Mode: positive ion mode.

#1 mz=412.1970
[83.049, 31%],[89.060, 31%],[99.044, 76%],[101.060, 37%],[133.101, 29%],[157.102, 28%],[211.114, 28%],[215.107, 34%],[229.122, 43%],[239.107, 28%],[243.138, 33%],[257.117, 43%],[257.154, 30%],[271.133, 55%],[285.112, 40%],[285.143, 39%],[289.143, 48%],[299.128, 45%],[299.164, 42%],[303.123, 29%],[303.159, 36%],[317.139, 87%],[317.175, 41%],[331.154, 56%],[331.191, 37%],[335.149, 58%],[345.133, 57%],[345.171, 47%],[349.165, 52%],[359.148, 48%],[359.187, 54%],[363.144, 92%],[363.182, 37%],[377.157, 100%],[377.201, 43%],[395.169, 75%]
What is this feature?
Composition C20H30NO8+; not identified further. (p = 1.00). tR 7.2 min.
Peak assignments: 83.049 C5H7O+ | 89.060 C4H9O2+ | 99.044 C5H7O2+ | 101.060 C5H9O2+ | 133.101 C10H13+ | 157.102 C12H13+ | 215.107 C14H15O2+ | 229.122 C15H17O2+ | 243.138 C16H19O2+ | 257.154 C17H21O2+ | 271.133 C17H19O3+ | 285.112 C17H17O4+ | 289.143 C17H21O4+ | 299.128 C18H19O4+ | 299.164 C19H23O3+ | 303.123 C17H19O5+ | 303.159 C18H23O4+ | 317.139 C18H21O5+ (loss of C2H9NO3) | 317.175 C19H25O4+ (loss of CH5NO4) | 331.154 C19H23O5+ (loss of CH7NO3) | 335.149 C18H23O6+ (loss of C2H7NO2) | 345.133 C19H21O6+ (loss of CH9NO2) | 349.165 C19H25O6+ (loss of CH5NO2) | 359.148 C20H23O6+ (loss of 2 H2O + NH3) | 363.144 C19H23O7+ (loss of CH7NO)

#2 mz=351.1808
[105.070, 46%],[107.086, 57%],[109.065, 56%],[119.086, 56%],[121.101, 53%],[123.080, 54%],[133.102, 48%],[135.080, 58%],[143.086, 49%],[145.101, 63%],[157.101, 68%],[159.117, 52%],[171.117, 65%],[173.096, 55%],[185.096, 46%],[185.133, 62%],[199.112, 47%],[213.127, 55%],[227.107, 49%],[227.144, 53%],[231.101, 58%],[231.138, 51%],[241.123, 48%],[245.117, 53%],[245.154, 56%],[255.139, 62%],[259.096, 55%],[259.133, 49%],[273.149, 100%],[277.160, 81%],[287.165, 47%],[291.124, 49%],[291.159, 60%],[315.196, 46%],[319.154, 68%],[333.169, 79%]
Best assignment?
Ion C19H27O6+, likely [M+H]+ of C19H26O6; structure open. (p = 0.85). tR 8.0 min.
Peak assignments: 105.070 C8H9+ | 107.086 C8H11+ | 109.065 C7H9O+ | 119.086 C9H11+ | 121.101 C9H13+ | 123.080 C8H11O+ | 133.102 C10H13+ | 135.080 C9H11O+ | 143.086 C11H11+ | 145.101 C11H13+ | 157.101 C12H13+ | 159.117 C12H15+ | 171.117 C13H15+ | 173.096 C12H13O+ | 185.096 C13H13O+ | 185.133 C14H17+ | 199.112 C14H15O+ | 213.127 C15H17O+ | 227.144 C16H19O+ | 231.101 C14H15O3+ | 231.138 C15H19O2+ | 241.123 C16H17O2+ | 245.117 C15H17O3+ | 245.154 C16H21O2+ | 255.139 C17H19O2+ (loss of C2H8O4) | 259.133 C16H19O3+ (loss of C3H8O3) | 273.149 C17H21O3+ (loss of C2H6O3) | 287.165 C18H23O3+ (loss of CH2O2 + H2O) | 291.124 C16H19O5+ (loss of C3H8O) | 291.159 C17H23O4+ (loss of C2H4O2) | 319.154 C18H23O5+ (loss of CH4O) | 333.169 C19H25O5+ (loss of H2O)

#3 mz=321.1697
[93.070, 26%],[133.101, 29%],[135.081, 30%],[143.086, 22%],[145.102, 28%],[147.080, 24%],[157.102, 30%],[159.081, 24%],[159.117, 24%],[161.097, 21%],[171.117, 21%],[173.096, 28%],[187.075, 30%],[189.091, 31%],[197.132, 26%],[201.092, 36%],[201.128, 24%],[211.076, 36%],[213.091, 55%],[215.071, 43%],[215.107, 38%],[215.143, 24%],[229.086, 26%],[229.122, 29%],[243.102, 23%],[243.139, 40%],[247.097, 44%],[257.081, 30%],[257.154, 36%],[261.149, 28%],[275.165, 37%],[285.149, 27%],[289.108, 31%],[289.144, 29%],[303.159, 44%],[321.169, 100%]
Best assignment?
Ion C18H25O5+, likely [M+H]+ of C18H24O5; structure open. (p = 0.84). tR 7.8 min.
Peak assignments: 93.070 C7H9+ | 133.101 C10H13+ | 135.081 C9H11O+ | 143.086 C11H11+ | 145.102 C11H13+ | 147.080 C10H11O+ | 157.102 C12H13+ | 159.081 C11H11O+ | 159.117 C12H15+ | 161.097 C11H13O+ | 171.117 C13H15+ | 173.096 C12H13O+ | 187.075 C12H11O2+ | 189.091 C12H13O2+ | 197.132 C15H17+ | 201.092 C13H13O2+ | 201.128 C14H17O+ | 215.107 C14H15O2+ | 215.143 C15H19O+ | 229.122 C15H17O2+ (loss of C3H8O3) | 243.102 C15H15O3+ (loss of C3H10O2) | 243.139 C16H19O2+ (loss of C2H6O3) | 247.097 C14H15O4+ (loss of C4H10O) | 257.154 C17H21O2+ (loss of CH2O2 + H2O) | 261.149 C16H21O3+ (loss of C2H4O2) | 275.165 C17H23O3+ (loss of CH2O2) | 285.149 C18H21O3+ (loss of 2 H2O) | 289.144 C17H21O4+ (loss of CH4O) | 303.159 C18H23O4+ (loss of H2O) | 321.169 C18H25O5+ precursor

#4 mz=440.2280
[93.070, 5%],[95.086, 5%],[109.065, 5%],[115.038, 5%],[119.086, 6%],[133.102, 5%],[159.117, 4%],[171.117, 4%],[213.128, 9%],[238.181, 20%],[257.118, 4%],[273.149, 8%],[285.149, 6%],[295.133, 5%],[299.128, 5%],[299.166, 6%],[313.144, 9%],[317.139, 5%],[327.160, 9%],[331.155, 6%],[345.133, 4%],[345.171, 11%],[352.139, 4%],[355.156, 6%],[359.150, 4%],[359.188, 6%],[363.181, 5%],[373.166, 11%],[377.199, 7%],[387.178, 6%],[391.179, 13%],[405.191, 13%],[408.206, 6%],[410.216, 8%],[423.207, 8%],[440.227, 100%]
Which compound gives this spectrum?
Probably not a sample metabolite as such: calcium adduct ion, CaC17H37N4O5Na+. (p = 0.53). tR 7.9 min.

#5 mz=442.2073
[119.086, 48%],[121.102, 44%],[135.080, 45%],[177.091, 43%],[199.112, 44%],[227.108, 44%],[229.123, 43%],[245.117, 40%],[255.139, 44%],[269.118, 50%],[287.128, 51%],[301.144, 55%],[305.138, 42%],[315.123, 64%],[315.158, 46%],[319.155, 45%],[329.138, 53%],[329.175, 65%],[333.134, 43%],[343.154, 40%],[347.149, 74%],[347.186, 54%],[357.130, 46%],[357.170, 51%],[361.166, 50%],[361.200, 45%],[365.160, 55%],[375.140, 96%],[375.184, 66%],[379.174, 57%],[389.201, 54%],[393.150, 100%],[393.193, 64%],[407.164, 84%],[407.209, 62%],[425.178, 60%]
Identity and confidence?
Ion C21H32NO9+, likely [M+NH4]+ of C21H28O9; structure open. (p = 0.93). tR 7.4 min.
Peak assignments: 119.086 C9H11+ | 121.102 C9H13+ | 135.080 C9H11O+ | 177.091 C11H13O2+ | 199.112 C14H15O+ | 227.108 C15H15O2+ | 229.123 C15H17O2+ | 245.117 C15H17O3+ | 301.144 C18H21O4+ | 305.138 C17H21O5+ | 315.123 C18H19O5+ | 315.158 C19H23O4+ | 319.155 C18H23O5+ | 329.138 C19H21O5+ | 329.175 C20H25O4+ | 333.134 C18H21O6+ | 343.154 C20H23O5+ (loss of CH9NO4) | 347.149 C19H23O6+ (loss of C2H9NO3) | 347.186 C20H27O5+ (loss of CH5NO4) | 361.166 C20H25O6+ (loss of CH7NO3) | 365.160 C19H25O7+ (loss of C2H7NO2) | 379.174 C20H27O7+ (loss of CH5NO2)

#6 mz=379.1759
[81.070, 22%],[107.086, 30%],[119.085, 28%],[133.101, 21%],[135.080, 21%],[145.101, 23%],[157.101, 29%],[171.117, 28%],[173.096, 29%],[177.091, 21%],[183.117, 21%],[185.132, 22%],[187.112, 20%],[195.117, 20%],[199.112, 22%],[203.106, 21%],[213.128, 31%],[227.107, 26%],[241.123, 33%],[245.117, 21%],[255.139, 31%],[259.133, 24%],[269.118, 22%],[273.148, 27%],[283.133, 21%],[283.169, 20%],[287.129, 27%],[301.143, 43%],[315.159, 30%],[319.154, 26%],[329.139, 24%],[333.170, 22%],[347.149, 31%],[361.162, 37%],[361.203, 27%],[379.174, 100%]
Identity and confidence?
Ion C20H27O7+, likely [M+H]+ of C20H26O7; structure open. (p = 0.87). tR 7.5 min.
Peak assignments: 81.070 C6H9+ | 107.086 C8H11+ | 119.085 C9H11+ | 133.101 C10H13+ | 135.080 C9H11O+ | 145.101 C11H13+ | 157.101 C12H13+ | 171.117 C13H15+ | 173.096 C12H13O+ | 177.091 C11H13O2+ | 183.117 C14H15+ | 185.132 C14H17+ | 187.112 C13H15O+ | 195.117 C15H15+ | 199.112 C14H15O+ | 213.128 C15H17O+ | 227.107 C15H15O2+ | 241.123 C16H17O2+ | 245.117 C15H17O3+ | 255.139 C17H19O2+ | 259.133 C16H19O3+ | 269.118 C17H17O3+ | 273.148 C17H21O3+ | 283.133 C18H19O3+ (loss of C2H8O4) | 283.169 C19H23O2+ (loss of CH4O5) | 287.129 C17H19O4+ (loss of C3H8O3) | 301.143 C18H21O4+ (loss of C2H6O3) | 315.159 C19H23O4+ (loss of CH2O2 + H2O) | 319.154 C18H23O5+ (loss of C2H4O2) | 329.139 C19H21O5+ (loss of CH6O2) | 333.170 C19H25O5+ (loss of CH2O2) | 347.149 C19H23O6+ (loss of CH4O) | 379.174 C20H27O7+ precursor

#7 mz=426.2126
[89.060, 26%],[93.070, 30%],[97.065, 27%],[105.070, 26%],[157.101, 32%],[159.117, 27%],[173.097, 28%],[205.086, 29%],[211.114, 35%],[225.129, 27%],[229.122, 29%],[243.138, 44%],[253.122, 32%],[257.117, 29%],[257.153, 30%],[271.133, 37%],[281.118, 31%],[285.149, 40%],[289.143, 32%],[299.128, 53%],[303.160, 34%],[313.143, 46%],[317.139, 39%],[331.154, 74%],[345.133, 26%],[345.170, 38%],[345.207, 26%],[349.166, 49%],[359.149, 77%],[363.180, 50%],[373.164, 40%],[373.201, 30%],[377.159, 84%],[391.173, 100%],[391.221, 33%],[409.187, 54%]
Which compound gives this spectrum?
Ion C21H32NO8+, likely [M+NH4]+ of C21H28O8; structure open. (p = 0.96). tR 7.8 min.
Peak assignments: 89.060 C4H9O2+ | 93.070 C7H9+ | 97.065 C6H9O+ | 105.070 C8H9+ | 157.101 C12H13+ | 159.117 C12H15+ | 173.097 C12H13O+ | 205.086 C12H13O3+ | 225.129 C16H17O+ | 229.122 C15H17O2+ | 243.138 C16H19O2+ | 281.118 C18H17O3+ | 285.149 C18H21O3+ | 289.143 C17H21O4+ | 299.128 C18H19O4+ | 303.160 C18H23O4+ | 313.143 C19H21O4+ | 317.139 C18H21O5+ | 331.154 C19H23O5+ (loss of C2H9NO3) | 345.133 C19H21O6+ (loss of C2H11NO2) | 345.170 C20H25O5+ (loss of CH7NO3) | 349.166 C19H25O6+ (loss of C2H7NO2) | 359.149 C20H23O6+ (loss of CH9NO2) | 363.180 C20H27O6+ (loss of CH5NO2) | 373.164 C21H25O6+ (loss of 2 H2O + NH3) | 377.159 C20H25O7+ (loss of CH7NO) | 409.187 C21H29O8+ (loss of NH3)

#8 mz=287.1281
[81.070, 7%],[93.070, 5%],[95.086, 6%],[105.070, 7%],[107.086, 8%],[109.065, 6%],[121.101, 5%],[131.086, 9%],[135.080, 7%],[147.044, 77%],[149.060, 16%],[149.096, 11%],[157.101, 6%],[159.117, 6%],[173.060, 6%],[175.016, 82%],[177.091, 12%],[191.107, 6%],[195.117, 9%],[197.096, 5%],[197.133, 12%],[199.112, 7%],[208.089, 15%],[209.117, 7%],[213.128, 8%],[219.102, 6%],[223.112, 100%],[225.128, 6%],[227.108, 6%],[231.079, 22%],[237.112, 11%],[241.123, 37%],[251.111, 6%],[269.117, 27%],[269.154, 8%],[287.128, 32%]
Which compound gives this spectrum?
Composition C17H19O4+; not identified further. This scan alone may not settle the call. (p = 0.94). tR 7.6 min.
Peak assignments: 81.070 C6H9+ | 93.070 C7H9+ | 95.086 C7H11+ | 105.070 C8H9+ | 107.086 C8H11+ | 109.065 C7H9O+ | 121.101 C9H13+ | 131.086 C10H11+ | 135.080 C9H11O+ | 147.044 C9H7O2+ | 149.060 C9H9O2+ | 149.096 C10H13O+ | 157.101 C12H13+ | 159.117 C12H15+ | 173.060 C11H9O2+ | 177.091 C11H13O2+ | 191.107 C12H15O2+ (loss of C5H4O2) | 195.117 C15H15+ (loss of C2H4O4) | 197.096 C14H13O+ (loss of C3H6O3) | 197.133 C15H17+ (loss of C2H2O4) | 199.112 C14H15O+ (loss of C3H4O3) | 208.089 C15H12O+• | 213.128 C15H17O+ (loss of C2H2O3) | 219.102 C13H15O3+ (loss of C4H4O) | 223.112 C16H15O+ (loss of CH2O2 + H2O) | 225.128 C16H17O+ (loss of CH2O3) | 237.112 C13H17O4+ (loss of C4H2) | 241.123 C16H17O2+ (loss of CH2O2) | 269.117 C17H17O3+ (loss of H2O) | 287.128 C17H19O4+ precursor

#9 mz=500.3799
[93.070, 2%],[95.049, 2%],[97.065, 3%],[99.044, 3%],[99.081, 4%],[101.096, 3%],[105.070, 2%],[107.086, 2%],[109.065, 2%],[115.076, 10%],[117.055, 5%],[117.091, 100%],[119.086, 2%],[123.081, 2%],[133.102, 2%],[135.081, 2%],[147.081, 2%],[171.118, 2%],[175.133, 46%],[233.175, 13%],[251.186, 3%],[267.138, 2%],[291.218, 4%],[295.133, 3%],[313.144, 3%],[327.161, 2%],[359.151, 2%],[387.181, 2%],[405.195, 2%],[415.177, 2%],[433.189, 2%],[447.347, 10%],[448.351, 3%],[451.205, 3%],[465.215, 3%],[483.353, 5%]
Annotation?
[M+NH4]+ of C24H50O9, probably PPG (8), CC(O)COC(C)COC(C)COC(C)COC(C)COC(C)COC(C)COC(C)CO. Class: Organooxygen compounds. (p = 0.74). tR 7.7 min.
Peak assignments: 99.081 C6H11O+ | 115.076 C6H11O2+ | 117.055 C5H9O3+ | 117.091 C6H13O2+ | 175.133 C9H19O3+ | 233.175 C12H25O4+ | 483.353 C24H51O9+ (loss of NH3)
Candidates for C24H50O9 [M+NH4]+, with the chance of each: 74% PPG (8), CC(O)COC(C)COC(C)COC(C)COC(C)COC(C)COC(C)COC(C)CO | 5% OCCCOCCCOCCCOCCCOCCCOCCCOCCCOCCCO | 4% CC(O)COC(C)COC(C)COC(C)COCC(C)OCC(C)OCC(C)OCC(C)O | 17% other

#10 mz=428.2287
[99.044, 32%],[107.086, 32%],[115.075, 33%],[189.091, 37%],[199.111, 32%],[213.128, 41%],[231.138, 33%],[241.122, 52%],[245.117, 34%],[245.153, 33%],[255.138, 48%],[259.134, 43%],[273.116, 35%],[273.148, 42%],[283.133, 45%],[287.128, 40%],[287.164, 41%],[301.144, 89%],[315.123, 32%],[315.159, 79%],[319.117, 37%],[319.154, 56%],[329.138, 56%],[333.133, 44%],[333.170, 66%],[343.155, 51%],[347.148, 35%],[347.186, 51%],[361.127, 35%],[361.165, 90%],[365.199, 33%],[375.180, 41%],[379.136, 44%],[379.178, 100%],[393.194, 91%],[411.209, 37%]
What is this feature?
Ion C21H34NO8+, likely [M+NH4]+ of C21H30O8; structure open. (p = 0.96). tR 7.7 min.
Peak assignments: 99.044 C5H7O2+ | 107.086 C8H11+ | 115.075 C6H11O2+ | 189.091 C12H13O2+ | 199.111 C14H15O+ | 213.128 C15H17O+ | 231.138 C15H19O2+ | 245.153 C16H21O2+ | 283.133 C18H19O3+ | 287.164 C18H23O3+ | 301.144 C18H21O4+ | 315.123 C18H19O5+ | 315.159 C19H23O4+ | 319.154 C18H23O5+ | 329.138 C19H21O5+ (loss of C2H13NO3) | 333.133 C18H21O6+ (loss of C3H13NO2) | 333.170 C19H25O5+ (loss of C2H9NO3) | 343.155 C20H23O5+ (loss of CH11NO3) | 347.148 C19H23O6+ (loss of C2H11NO2) | 347.186 C20H27O5+ (loss of CH7NO3) | 361.165 C20H25O6+ (loss of CH9NO2) | 375.180 C21H27O6+ (loss of 2 H2O + NH3)

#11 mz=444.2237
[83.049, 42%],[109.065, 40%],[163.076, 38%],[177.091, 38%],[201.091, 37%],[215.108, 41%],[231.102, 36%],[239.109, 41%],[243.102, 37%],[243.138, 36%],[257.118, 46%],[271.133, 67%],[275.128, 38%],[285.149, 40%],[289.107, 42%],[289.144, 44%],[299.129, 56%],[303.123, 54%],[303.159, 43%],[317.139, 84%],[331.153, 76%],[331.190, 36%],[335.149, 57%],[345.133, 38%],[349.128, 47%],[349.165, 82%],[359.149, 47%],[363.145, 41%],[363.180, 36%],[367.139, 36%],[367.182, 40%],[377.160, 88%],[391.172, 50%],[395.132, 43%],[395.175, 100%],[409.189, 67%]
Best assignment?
Ion C21H34NO9+, likely [M+NH4]+ of C21H30O9; structure open. (p = 0.93). tR 7.4 min.
Peak assignments: 83.049 C5H7O+ | 109.065 C7H9O+ | 163.076 C10H11O2+ | 177.091 C11H13O2+ | 201.091 C13H13O2+ | 231.102 C14H15O3+ | 243.102 C15H15O3+ | 243.138 C16H19O2+ | 285.149 C18H21O3+ | 299.129 C18H19O4+ | 303.159 C18H23O4+ | 317.139 C18H21O5+ | 331.153 C19H23O5+ | 331.190 C20H27O4+ | 335.149 C18H23O6+ | 345.133 C19H21O6+ (loss of C2H13NO3) | 349.128 C18H21O7+ (loss of C3H13NO2) | 349.165 C19H25O6+ (loss of C2H9NO3) | 359.149 C20H23O6+ (loss of CH11NO3) | 363.145 C19H23O7+ (loss of C2H11NO2) | 363.180 C20H27O6+ (loss of CH7NO3) | 367.139 C18H23O8+ (loss of C3H11NO) | 377.160 C20H25O7+ (loss of CH9NO2)

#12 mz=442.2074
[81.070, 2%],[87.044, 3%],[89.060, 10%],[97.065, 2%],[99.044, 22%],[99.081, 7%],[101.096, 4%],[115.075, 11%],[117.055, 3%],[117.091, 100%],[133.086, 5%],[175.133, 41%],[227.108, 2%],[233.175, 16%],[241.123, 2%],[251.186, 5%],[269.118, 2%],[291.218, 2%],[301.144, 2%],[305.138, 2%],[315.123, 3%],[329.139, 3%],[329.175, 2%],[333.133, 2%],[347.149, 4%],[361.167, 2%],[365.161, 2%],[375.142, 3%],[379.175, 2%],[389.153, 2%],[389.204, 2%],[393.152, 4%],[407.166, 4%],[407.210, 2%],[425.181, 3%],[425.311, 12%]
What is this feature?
Best ion formula, uncertain: C21H32NO9+. (p = 0.77). tR 7.1 min.
Peak assignments: 89.060 C4H9O2+ | 99.044 C5H7O2+ | 99.081 C6H11O+ | 115.075 C6H11O2+ | 117.091 C6H13O2+ | 133.086 C6H13O3+ | 175.133 C9H19O3+ | 233.175 C12H25O4+ | 251.186 C12H27O5+

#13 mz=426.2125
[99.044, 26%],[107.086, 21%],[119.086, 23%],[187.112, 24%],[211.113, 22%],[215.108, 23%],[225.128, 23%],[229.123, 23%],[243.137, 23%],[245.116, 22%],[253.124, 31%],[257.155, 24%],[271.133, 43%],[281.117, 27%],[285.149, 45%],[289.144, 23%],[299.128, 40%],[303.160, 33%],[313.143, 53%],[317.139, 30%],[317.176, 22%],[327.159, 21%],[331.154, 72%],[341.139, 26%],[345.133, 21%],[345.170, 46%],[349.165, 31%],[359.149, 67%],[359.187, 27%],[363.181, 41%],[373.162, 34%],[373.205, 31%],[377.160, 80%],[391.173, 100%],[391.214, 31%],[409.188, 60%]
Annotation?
Ion C21H32NO8+, likely [M+NH4]+ of C21H28O8; structure open. (p = 0.95). tR 7.3 min.
Peak assignments: 99.044 C5H7O2+ | 107.086 C8H11+ | 119.086 C9H11+ | 187.112 C13H15O+ | 215.108 C14H15O2+ | 225.128 C16H17O+ | 229.123 C15H17O2+ | 243.137 C16H19O2+ | 257.155 C17H21O2+ | 281.117 C18H17O3+ | 285.149 C18H21O3+ | 289.144 C17H21O4+ | 299.128 C18H19O4+ | 303.160 C18H23O4+ | 313.143 C19H21O4+ | 317.139 C18H21O5+ | 317.176 C19H25O4+ | 327.159 C20H23O4+ (loss of CH9NO4) | 331.154 C19H23O5+ (loss of C2H9NO3) | 341.139 C20H21O5+ (loss of CH11NO3) | 345.133 C19H21O6+ (loss of C2H11NO2) | 345.170 C20H25O5+ (loss of CH7NO3) | 349.165 C19H25O6+ (loss of C2H7NO2) | 359.149 C20H23O6+ (loss of CH9NO2) | 363.181 C20H27O6+ (loss of CH5NO2) | 377.160 C20H25O7+ (loss of CH7NO)

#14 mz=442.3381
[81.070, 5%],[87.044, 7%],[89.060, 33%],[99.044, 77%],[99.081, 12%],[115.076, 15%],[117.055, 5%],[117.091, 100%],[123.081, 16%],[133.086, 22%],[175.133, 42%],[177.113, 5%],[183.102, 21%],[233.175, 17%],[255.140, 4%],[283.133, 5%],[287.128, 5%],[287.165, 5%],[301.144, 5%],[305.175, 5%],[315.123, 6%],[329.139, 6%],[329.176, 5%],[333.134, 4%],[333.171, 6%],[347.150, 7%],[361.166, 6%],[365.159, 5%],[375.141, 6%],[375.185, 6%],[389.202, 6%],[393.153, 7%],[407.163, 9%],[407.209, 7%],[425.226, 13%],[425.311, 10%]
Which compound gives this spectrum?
[M+NH4]+ of C21H44O8; a weak lead is PPG (7), CC(O)COC(C)COC(C)COC(C)COC(C)COC(C)COC(C)CO or something close to it. (p = 0.56). tR 7.1 min.
Peak assignments: 81.070 C6H9+ | 87.044 C4H7O2+ | 89.060 C4H9O2+ | 99.044 C5H7O2+ | 99.081 C6H11O+ | 115.076 C6H11O2+ | 117.055 C5H9O3+ | 117.091 C6H13O2+ | 123.081 C8H11O+ | 133.086 C6H13O3+ | 175.133 C9H19O3+ | 177.113 C8H17O4+ | 183.102 C10H15O3+ | 233.175 C12H25O4+ | 425.311 C21H45O8+ (loss of NH3)
Candidates for C21H44O8 [M+NH4]+, with the chance of each: 8% PPG (7), CC(O)COC(C)COC(C)COC(C)COC(C)COC(C)COC(C)CO | 3% OCCCOCCCOCCCOCCCOCCCOCCCOCCCO | 89% other

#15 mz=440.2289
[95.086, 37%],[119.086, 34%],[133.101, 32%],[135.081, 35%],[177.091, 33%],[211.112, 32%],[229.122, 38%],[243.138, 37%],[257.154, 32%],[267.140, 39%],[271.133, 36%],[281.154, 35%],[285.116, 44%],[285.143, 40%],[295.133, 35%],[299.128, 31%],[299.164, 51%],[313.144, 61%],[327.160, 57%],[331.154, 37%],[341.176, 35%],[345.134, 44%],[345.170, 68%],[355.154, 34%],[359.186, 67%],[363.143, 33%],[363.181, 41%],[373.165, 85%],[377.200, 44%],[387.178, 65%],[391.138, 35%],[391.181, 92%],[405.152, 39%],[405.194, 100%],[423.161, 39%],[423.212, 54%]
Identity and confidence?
Composition C22H34NO8+; not identified further. (p = 1.00). tR 7.5 min.
Peak assignments: 95.086 C7H11+ | 119.086 C9H11+ | 133.101 C10H13+ | 135.081 C9H11O+ | 177.091 C11H13O2+ | 211.112 C15H15O+ | 229.122 C15H17O2+ | 243.138 C16H19O2+ | 257.154 C17H21O2+ | 281.154 C19H21O2+ | 295.133 C19H19O3+ | 299.164 C19H23O3+ | 313.144 C19H21O4+ | 327.160 C20H23O4+ | 331.154 C19H23O5+ | 341.176 C21H25O4+ (loss of CH9NO4) | 345.134 C19H21O6+ (loss of C3H13NO2) | 345.170 C20H25O5+ (loss of C2H9NO3) | 355.154 C21H23O5+ (loss of CH11NO3) | 359.186 C21H27O5+ (loss of CH7NO3) | 363.143 C19H23O7+ (loss of C3H11NO) | 363.181 C20H27O6+ (loss of C2H7NO2) | 373.165 C21H25O6+ (loss of CH9NO2)

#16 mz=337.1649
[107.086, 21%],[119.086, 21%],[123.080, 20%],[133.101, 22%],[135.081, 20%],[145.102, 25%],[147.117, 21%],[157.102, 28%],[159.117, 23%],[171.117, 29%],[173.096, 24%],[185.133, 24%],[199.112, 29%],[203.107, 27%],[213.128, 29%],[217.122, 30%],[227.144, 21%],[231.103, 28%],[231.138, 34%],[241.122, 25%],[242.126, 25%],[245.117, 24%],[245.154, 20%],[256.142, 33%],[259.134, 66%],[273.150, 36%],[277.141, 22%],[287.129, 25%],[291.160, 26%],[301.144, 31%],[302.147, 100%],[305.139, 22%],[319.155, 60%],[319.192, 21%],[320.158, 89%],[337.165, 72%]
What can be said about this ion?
Ion C18H25O6+, likely [M+H]+ of C18H24O6; structure open. (p = 0.97). tR 7.0 min.
Peak assignments: 107.086 C8H11+ | 119.086 C9H11+ | 123.080 C8H11O+ | 133.101 C10H13+ | 135.081 C9H11O+ | 145.102 C11H13+ | 147.117 C11H15+ | 157.102 C12H13+ | 159.117 C12H15+ | 171.117 C13H15+ | 173.096 C12H13O+ | 185.133 C14H17+ | 199.112 C14H15O+ | 203.107 C13H15O2+ | 213.128 C15H17O+ | 217.122 C14H17O2+ | 227.144 C16H19O+ | 231.103 C14H15O3+ | 231.138 C15H19O2+ | 241.122 C16H17O2+ (loss of C2H8O4) | 245.117 C15H17O3+ (loss of C3H8O3) | 245.154 C16H21O2+ (loss of C2H4O4) | 259.134 C16H19O3+ (loss of C2H6O3) | 273.150 C17H21O3+ (loss of CH2O2 + H2O) | 291.160 C17H23O4+ (loss of CH2O2) | 301.144 C18H21O4+ (loss of 2 H2O) | 305.139 C17H21O5+ (loss of CH4O) | 319.155 C18H23O5+ (loss of H2O) | 337.165 C18H25O6+ precursor

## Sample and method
Source given for the study: Coral reef
Preparation in this study: Solid-phase extraction of dissolved organic matter from seawater incubations; LC-MS/MS on Q Exactive; feature-based molecular networking with MZmine2.
Material: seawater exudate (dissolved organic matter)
Setting: coral reef, Mo'orea (mesocosm incubation)
Project: IIN - Coral Reef Metabolites Moorea
